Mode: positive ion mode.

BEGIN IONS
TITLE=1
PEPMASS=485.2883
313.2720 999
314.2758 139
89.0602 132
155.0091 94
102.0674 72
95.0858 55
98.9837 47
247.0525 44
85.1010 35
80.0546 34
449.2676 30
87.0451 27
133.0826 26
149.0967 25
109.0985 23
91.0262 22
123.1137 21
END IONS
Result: Tentatively the lipid LPG 16:0 (C22H45O9P, [M+H]+). RT 245 s.
Peak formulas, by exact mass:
- 313.2720 C19H37O3+
- 98.9837 H4O4P+
- 95.0858 C7H11+
- 89.0602 C4H9O2+

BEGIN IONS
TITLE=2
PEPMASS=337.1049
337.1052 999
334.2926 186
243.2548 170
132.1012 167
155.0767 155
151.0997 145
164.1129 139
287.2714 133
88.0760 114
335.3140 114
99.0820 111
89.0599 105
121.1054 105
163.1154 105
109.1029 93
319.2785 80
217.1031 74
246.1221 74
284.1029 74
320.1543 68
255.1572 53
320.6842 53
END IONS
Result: Composition C18H18NaO5+; not identified further. This ion alone may not settle the call. Much of the strong signal is not assigned to this ion. RT 248 s.

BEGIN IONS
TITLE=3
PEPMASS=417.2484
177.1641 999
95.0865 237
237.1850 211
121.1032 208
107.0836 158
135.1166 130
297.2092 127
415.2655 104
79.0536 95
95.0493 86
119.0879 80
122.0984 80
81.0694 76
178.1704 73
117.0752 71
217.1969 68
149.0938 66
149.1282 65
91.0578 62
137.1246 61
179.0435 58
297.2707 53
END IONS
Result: Best ion formula, uncertain: C21H37O8+. This ion alone may not settle the call. RT 250 s.
Peak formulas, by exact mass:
- 237.1850 C15H25O2+
- 177.1641 C13H21+
- 135.1166 C10H15+
- 95.0493 C6H7O+
- 81.0694 C6H9+
- 79.0536 C6H7+

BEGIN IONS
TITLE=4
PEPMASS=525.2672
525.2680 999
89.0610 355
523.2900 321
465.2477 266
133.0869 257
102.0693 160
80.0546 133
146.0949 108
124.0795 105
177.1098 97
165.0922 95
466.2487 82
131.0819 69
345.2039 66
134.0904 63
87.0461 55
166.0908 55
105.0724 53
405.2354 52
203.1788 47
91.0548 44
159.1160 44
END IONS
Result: Best ion formula, uncertain: C25H42NaO10+. This ion alone may not settle the call. RT 251 s.

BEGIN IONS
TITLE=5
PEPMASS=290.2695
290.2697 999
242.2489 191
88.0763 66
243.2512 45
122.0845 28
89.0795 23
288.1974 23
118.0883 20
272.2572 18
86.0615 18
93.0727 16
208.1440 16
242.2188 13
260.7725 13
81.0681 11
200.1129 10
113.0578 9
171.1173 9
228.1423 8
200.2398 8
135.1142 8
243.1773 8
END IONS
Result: C16H36NO3+; most likely C16H35NO3 as [M+H]+. No structure assigned. A better scan would help confirm this. RT 251 s.
Peak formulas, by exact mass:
- 290.2697 C16H36NO3+ (precursor)
- 272.2572 C16H34NO2+ loss of H2O
- 242.2489 C15H32NO+ loss of CH4O2
- 88.0763 C4H10NO+

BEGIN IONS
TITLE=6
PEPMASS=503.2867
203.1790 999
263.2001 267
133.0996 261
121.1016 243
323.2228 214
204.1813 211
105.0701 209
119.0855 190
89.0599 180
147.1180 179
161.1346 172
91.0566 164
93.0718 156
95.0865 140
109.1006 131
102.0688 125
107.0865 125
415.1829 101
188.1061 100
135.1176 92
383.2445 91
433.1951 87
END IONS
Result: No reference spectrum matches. No formula scored well. Neutral losses: C6H12O6 to 323.2228. Fragments with one fitting formula: 135.1176 C10H15+, 121.1016 C9H13+, 119.0855 C9H11+, 109.1006 C8H13+, 107.0865 C8H11+, 105.0701 C8H9+, 95.0865 C7H11+, 89.0599 C4H9O2+. Possible markers: 89.0599 (polyethylene glycol unit). RT 254 s.

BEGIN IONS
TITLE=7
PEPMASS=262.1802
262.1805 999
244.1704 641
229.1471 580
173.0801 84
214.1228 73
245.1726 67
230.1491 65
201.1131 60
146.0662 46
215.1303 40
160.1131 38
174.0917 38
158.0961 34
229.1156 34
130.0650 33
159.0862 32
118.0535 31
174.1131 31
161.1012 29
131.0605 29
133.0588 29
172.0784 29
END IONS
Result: C16H24NO2+; most likely C16H23NO2 as [M+H]+. No structure assigned. RT 255 s.
Peak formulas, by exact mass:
- 262.1805 C16H24NO2+ (precursor)
- 244.1704 C16H22NO+ loss of H2O
- 229.1471 C15H19NO+•
- 214.1228 C14H16NO+ loss of C2H8O
- 174.0917 C11H12NO+ loss of C5H12O
- 158.0961 C11H12N+
- 130.0650 C9H8N+
Structure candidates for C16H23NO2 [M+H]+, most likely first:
- Cc1c(C(O)C(C)C)cc2c(c1C)NC(=O)C2(C)C (5%)
- CCc1cc(C(O)C(C)C)cc2c1NC(=O)C2(C)C (4%)
- CCc1cc(C(O)C(C)C)cc2c1NC(=O)C2CC (3%)
- none of these (88%)

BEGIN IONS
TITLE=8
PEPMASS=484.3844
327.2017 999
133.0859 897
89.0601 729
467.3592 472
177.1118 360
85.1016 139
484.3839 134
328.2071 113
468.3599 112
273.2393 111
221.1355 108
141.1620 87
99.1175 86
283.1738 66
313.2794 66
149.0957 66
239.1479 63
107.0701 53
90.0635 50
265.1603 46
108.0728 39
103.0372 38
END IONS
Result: Tentatively CCCCCCCCCCOCCOCCOCCOCCOCCOCCOCCO or a related isomer (C24H50O8, [M+NH4]+). Class: Organooxygen compounds. RT 256 s.
Peak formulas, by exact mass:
- 484.3839 C24H54NO8+ (precursor)
- 467.3592 C24H51O8+ loss of NH3
- 327.2017 C14H31O8+
- 283.1738 C12H27O7+
- 239.1479 C10H23O6+
- 177.1118 C8H17O4+
- 149.0957 C10H13O+
- 133.0859 C6H13O3+
- 107.0701 C4H11O3+
- 99.1175 C7H15+
- 89.0601 C4H9O2+
- 85.1016 C6H13+
Structure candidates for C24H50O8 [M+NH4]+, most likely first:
- CCCCCCCCCCOCCOCCOCCOCCOCCOCCOCCO (56%)
- CC(C)CCCCCCCOCCOCCOCCOCCOCCOCCOCCO (6%)
- none of these (38%)

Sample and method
Sample origin: Homo sapiens
Mass spectrometer: maXis
Extract: 90% ethanol
Method: RP C18 LC-MS/MS positive, maXis qTOF
Material: feces (swab extract)
Project: AMG 500 antibiotics 09222016
